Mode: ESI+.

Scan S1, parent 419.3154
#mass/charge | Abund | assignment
149.0232 | 100 | C8H5O3+
117.0697 | 8 | C9H9+
Call: C26H43O4+; most likely C26H42O4 as [M+H]+. No structure assigned. Eluted at 41.6 min.
Structure candidates for C26H42O4 [M+H]+, most likely first: Diisononyl phthalate, CC(C)CCCCCCOC(=O)c1ccccc1C(=O)OCCCCCCC(C)C, p=23%; Octyl decyl phthalate, CCCCCCCCCCOC(=O)c1ccccc1C(=O)OCCCCCCCC, p=6%; 2-O-(5-methylhexyl) 1-O-undecyl benzene-1,2-dicarboxylate, CCCCCCCCCCCOC(=O)c1ccccc1C(=O)OCCCCC(C)C, p=4%; 2-O-butan-2-yl 1-O-tetradecyl benzene-1,2-dicarboxylate, CCCCCCCCCCCCCCOC(=O)c1ccccc1C(=O)OC(C)CC, p=4%; 1-O-dodecyl 2-O-(4-methylpentyl) benzene-1,2-dicarboxylate, CCCCCCCCCCCCOC(=O)c1ccccc1C(=O)OCCCC(C)C, p=4%; not listed, p=59%

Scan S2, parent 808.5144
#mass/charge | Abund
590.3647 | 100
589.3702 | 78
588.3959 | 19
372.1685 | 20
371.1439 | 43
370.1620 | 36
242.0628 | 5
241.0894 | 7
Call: Ion formula probably C48H69N3NaO6+. The selected precursor is its M+2 isotope peak. Eluted at 41.0 min.

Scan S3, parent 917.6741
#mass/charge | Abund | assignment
899.9890 | 31 | 
899.1254 | 21 | 
890.1763 | 9 | 
881.5907 | 57 | 
879.5647 | 13 | 
865.8552 | 8 | 
857.5195 | 16 | 
816.1456 | 9 | 
697.5696 | 11 | 
675.9233 | 11 | 
637.2571 | 8 | 
471.3197 | 68 | 
470.4042 | 100 | 
469.4051 | 59 | C32H53O2+
Call: Ion formula probably C53H94N2O8P+. Eluted at 41.3 min.

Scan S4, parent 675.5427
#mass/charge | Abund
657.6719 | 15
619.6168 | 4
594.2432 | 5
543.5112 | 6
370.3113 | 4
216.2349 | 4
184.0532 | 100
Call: Ion formula probably C37H76N2O6P+. This scan alone may not settle the call. Eluted at 40.9 min.

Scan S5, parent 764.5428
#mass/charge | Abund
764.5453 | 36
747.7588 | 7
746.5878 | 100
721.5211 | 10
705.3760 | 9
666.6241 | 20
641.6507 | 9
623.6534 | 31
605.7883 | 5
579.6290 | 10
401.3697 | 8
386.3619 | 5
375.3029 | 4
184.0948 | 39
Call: Ion formula probably C40H79NO10P+. This scan alone may not settle the call. Much of the strong signal is not assigned to this ion. Eluted at 41.6 min.

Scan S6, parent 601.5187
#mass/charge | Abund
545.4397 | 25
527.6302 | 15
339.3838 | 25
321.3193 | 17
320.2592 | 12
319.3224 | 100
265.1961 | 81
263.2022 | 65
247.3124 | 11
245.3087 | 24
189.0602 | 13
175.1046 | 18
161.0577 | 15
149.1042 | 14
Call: Ion formula probably C39H69O4+. This scan alone may not settle the call. Eluted at 41.5 min.

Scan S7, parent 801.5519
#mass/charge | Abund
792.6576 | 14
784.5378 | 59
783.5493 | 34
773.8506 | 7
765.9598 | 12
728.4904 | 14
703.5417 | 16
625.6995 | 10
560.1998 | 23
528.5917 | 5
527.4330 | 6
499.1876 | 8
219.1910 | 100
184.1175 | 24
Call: Ion formula probably C48H73N4O6+. This ion alone may not settle the call. Much of the strong signal is not assigned to this ion. Eluted at 41.7 min.

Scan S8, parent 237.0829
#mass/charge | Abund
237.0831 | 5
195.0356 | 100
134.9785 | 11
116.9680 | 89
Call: Probably not a sample metabolite as such: calcium adduct ion, CaC8H21O3S+. Eluted at 41.4 min.

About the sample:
Organism: Homo sapiens
Acquired on: LTQ Orbitrap Velos
Time: 36 h
Treatment: pandemic H1N1 influenza virus (Cal04)
Method: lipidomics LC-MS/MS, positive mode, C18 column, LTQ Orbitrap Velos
Strain: Calu-3
Extract: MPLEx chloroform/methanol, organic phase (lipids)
Material: cultured lung cells, lipid extract
Study: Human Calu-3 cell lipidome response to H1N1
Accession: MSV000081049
